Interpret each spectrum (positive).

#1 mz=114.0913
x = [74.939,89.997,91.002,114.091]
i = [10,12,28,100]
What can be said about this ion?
Ion formula probably C6H12NO+. A better scan would help confirm this. Retention 528 s.

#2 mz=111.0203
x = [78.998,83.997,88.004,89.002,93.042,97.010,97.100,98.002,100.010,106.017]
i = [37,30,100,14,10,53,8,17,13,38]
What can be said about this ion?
Ion formula probably C2H8O3P+. A better scan would help confirm this. Much of the strong signal is not assigned to this ion. Retention 529 s.

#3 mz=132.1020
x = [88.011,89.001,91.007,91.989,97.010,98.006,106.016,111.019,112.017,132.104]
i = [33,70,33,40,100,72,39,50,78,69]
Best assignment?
No formula scored well. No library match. Retention 536 s.

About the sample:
Study organism: Homo sapiens
Instrument: maXis
This injection: method: C18 reverse phase, positive ESI, maXis Impact HD; material: culture supernatant; medium: tryptic soy broth; setting: anaerobic; extract: SPE, 100% methanol elution; strain: Bacteroides dorei 5 1 36/D4
Title: HMP cultures full set
Tags: bacteria, cultures, gut
MassIVE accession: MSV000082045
